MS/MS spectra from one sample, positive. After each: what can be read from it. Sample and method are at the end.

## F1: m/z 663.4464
over 50%: 495.2623 [C30H40O4P+]
15 to 50%: 439.1998 [C26H32O4P+] / 551.3239 [C34H48O4P+]
4 to 15%: 607.3865 [C38H56O4P+]
ID: Likely Tris(2,4-di-tert-butylphenyl)phosphate, CC(C)(C)c1ccc(OP(=O)(Oc2ccc(C(C)(C)C)cc2C(C)(C)C)Oc2ccc(C(C)(C)C)cc2C(C)(C)C)c(C(C)(C)C)c1 or a close isomer (C42H63O4P, [M+H]+). Likely class: Organic phosphoric acids and derivatives. Retention 74.0 min.
Candidates for C42H63O4P [M+H]+, with the chance of each: Tris(2,4-di-tert-butylphenyl)phosphate, CC(C)(C)c1ccc(OP(=O)(Oc2ccc(C(C)(C)C)cc2C(C)(C)C)Oc2ccc(C(C)(C)C)cc2C(C)(C)C)c(C(C)(C)C)c1 0.40 | tris(3,5-ditert-butylphenyl) phosphate, CC(C)(C)c1cc(OP(=O)(Oc2cc(C(C)(C)C)cc(C(C)(C)C)c2)Oc2cc(C(C)(C)C)cc(C(C)(C)C)c2)cc(C(C)(C)C)c1 0.04 | something else 0.56

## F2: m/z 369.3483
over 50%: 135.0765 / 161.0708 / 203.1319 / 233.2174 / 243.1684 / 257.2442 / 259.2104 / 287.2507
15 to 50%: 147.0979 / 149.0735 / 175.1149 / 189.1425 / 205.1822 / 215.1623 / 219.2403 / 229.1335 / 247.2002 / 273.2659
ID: The ion is C27H45+. This scan alone may not settle the call. Much of the strong signal is not assigned to this ion. Retention 74.0 min.

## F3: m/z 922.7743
over 50%: 577.5311 [C41H69O+] / 905.7424
15 to 50%: 601.5247 / 623.4733 / 649.4810
4 to 15%: 311.1978 [C21H27O2+] / 313.2661 / 575.4808 [C40H63O2+] / 576.5481 [C41H70N+] / 603.6304 / 625.5081 / 887.7666 / 904.7853
ID: Ion formula probably C59H104NO6+. Retention 74.1 min.

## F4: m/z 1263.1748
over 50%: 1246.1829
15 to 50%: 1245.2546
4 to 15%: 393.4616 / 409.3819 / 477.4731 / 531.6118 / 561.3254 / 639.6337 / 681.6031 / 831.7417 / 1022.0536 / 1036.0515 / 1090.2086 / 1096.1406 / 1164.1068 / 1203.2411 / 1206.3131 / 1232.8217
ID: Ion formula probably C90H152NO+. This ion alone may not settle the call. Retention 74.2 min.

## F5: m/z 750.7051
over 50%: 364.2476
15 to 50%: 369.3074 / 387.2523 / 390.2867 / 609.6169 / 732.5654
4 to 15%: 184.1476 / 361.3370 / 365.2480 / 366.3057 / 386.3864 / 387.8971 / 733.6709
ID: Ion formula probably C51H92NO2+. Much of the strong signal is not assigned to this ion. Retention 74.2 min.

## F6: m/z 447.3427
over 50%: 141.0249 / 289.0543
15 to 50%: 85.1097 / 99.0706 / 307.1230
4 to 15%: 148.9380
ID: Ion formula probably C28H47O4+. This scan alone may not settle the call. Much of the strong signal is not assigned to this ion. Retention 74.3 min.

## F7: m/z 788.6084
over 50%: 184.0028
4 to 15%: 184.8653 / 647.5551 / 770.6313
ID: Ion formula probably C44H87NO8P+. Retention 74.3 min.

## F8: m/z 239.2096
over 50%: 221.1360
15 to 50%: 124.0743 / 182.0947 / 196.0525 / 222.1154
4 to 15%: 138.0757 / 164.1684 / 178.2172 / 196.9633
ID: The ion is C14H27N2O+. This scan alone may not settle the call. Much of the strong signal is not assigned to this ion. Retention 74.4 min.

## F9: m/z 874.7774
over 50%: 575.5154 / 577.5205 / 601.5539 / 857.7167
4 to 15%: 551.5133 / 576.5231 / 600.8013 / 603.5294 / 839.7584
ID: Ion formula probably C55H104NO6+. Retention 74.4 min.

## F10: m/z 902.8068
over 50%: 603.5390 / 885.8102 [C57H107NO5+•]
15 to 50%: 601.5487 / 605.5665 / 629.5480 [C41H73O4+]
4 to 15%: 575.6369 / 577.4932 / 579.5242 / 580.5697 / 581.5358 / 602.5448 [C39H72NO3+] / 604.5118 / 867.6918 / 885.1227
ID: Ion formula probably C57H108NO6+. Likely class: Glycerolipids. This scan alone may not settle the call. Retention 74.5 min.

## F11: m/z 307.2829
over 50%: 98.0959 [C6H12N+] / 138.1268 [C9H16N+] / 178.1578 [C12H20N+]
15 to 50%: 153.1375 [C9H17N2+] / 193.1684 [C12H21N2+] / 250.2260 [C15H28N3+]
4 to 15%: 112.1114 [C7H14N+] / 139.1221 [C8H15N2+] / 179.1529 [C11H19N2+] / 218.1888 [C15H24N+] / 235.2149 [C15H27N2+] / 290.2575 [C18H32N3+]
ID: Tentatively CCC1CC(=NN=C2CC(C)(C)NC(C)(C)C2)CC(C)(C)N1 or a related isomer (C18H34N4, [M+H]+). Retention 74.6 min.
Candidates for C18H34N4 [M+H]+, with the chance of each: CC1(C)CC(=NN=C2CC(C)(C)NC(C)(C)C2)CC(C)(C)N1 0.22 | CCC1CC(=NN=C2CC(C)(C)NC(C)(C)C2)CC(C)(C)N1 0.09 | something else 0.69

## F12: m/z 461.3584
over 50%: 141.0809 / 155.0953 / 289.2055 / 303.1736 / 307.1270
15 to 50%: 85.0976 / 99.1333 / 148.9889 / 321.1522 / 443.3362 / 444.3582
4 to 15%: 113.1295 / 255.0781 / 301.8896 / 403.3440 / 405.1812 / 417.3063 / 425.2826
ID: Ion formula probably C29H49O4+. This scan alone may not settle the call. Much of the strong signal is not assigned to this ion. Retention 74.6 min.

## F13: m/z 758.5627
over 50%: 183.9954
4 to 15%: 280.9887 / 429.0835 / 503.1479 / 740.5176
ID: Ion formula probably C42H81NO8P+. This scan alone may not settle the call. Retention 74.7 min.

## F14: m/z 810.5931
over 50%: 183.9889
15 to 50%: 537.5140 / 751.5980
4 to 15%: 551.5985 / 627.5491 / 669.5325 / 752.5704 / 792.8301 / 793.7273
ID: Ion formula probably C46H85NO8P+. Retention 74.7 min.

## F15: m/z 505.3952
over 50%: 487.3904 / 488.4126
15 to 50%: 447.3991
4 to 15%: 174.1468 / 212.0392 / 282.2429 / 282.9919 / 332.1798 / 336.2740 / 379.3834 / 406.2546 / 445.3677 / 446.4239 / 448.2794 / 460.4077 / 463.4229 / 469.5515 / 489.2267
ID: Ion formula probably C30H53N2O4+. Retention 74.8 min.

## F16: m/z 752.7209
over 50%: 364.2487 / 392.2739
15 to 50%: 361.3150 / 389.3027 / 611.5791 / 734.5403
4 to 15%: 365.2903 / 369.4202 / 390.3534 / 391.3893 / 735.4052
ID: Ion formula probably C51H94NO2+. Much of the strong signal is not assigned to this ion. Retention 74.9 min.

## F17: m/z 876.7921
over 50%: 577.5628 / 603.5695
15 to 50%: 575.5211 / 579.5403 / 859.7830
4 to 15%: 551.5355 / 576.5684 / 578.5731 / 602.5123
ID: The ion is C55H106NO6+. This scan alone may not settle the call. Retention 74.9 min.

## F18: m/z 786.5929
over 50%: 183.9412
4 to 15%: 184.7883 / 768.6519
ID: Ion formula probably C44H85NO8P+. This scan alone may not settle the call. Retention 75.0 min.

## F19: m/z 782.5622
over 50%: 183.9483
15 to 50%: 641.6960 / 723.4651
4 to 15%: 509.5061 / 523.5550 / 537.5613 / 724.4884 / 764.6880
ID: Ion formula probably C44H81NO8P+. Much of the strong signal is not assigned to this ion. Retention 75.0 min.

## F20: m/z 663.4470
over 50%: 495.2625 [C30H40O4P+] / 551.3240 [C34H48O4P+]
4 to 15%: 439.1999 [C26H32O4P+] / 607.3860 [C38H56O4P+]
ID: Likely Tris(2,4-di-tert-butylphenyl)phosphate, CC(C)(C)c1ccc(OP(=O)(Oc2ccc(C(C)(C)C)cc2C(C)(C)C)Oc2ccc(C(C)(C)C)cc2C(C)(C)C)c(C(C)(C)C)c1 or a close isomer (C42H63O4P, [M+H]+). Likely class: Organic phosphoric acids and derivatives. Retention 75.1 min.
Candidates for C42H63O4P [M+H]+, with the chance of each: Tris(2,4-di-tert-butylphenyl)phosphate, CC(C)(C)c1ccc(OP(=O)(Oc2ccc(C(C)(C)C)cc2C(C)(C)C)Oc2ccc(C(C)(C)C)cc2C(C)(C)C)c(C(C)(C)C)c1 0.40 | tris(3,5-ditert-butylphenyl) phosphate, CC(C)(C)c1cc(OP(=O)(Oc2cc(C(C)(C)C)cc(C(C)(C)C)c2)Oc2cc(C(C)(C)C)cc(C(C)(C)C)c2)cc(C(C)(C)C)c1 0.04 | something else 0.56

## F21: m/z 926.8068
over 50%: 91.0537 [C7H7+] / 95.0850 [C7H11+] / 109.1005 [C8H13+] / 119.0847 [C9H11+] / 121.1004 [C9H13+]
15 to 50%: 93.0693 [C7H9+] / 97.1007 [C7H13+] / 105.0692 [C8H9+] / 107.0848 [C8H11+] / 117.0691 [C9H9+] / 123.1160 [C9H15+] / 131.0846 [C10H11+] / 133.1002 [C10H13+] / 135.1158 [C10H15+] / 145.1002 [C11H13+] / 147.1157 [C11H15+] / 149.1315 [C11H17+] / 203.1781 [C15H23+]
ID: Ion formula probably C59H108NO6+. Retention 75.1 min.

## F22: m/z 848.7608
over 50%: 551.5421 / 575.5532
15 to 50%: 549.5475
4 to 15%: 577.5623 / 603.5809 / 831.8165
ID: The ion is C53H102NO6+. This scan alone may not settle the call. Retention 75.2 min.

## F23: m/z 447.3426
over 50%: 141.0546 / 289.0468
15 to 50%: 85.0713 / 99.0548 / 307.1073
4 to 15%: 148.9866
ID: The ion is C28H47O4+. This scan alone may not settle the call. Much of the strong signal is not assigned to this ion. Retention 75.3 min.

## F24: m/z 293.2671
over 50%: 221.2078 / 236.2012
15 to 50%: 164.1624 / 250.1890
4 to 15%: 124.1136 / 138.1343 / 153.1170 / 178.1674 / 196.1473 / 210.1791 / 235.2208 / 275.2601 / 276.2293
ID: The ion is C17H33N4+. This scan alone may not settle the call. Much of the strong signal is not assigned to this ion. Retention 75.3 min.

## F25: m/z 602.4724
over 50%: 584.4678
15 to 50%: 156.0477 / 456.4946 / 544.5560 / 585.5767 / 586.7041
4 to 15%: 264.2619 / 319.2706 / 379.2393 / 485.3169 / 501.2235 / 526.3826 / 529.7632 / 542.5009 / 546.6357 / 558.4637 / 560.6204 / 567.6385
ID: Ion formula probably C37H64NO5+. Retention 75.3 min.

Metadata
Organism: Mus musculus
Method: LC-MS/MS lipidomics, HSS T3 column, Velos Orbitrap, positive mode
Strain: C57BL/6J
Material: lung
Dataset: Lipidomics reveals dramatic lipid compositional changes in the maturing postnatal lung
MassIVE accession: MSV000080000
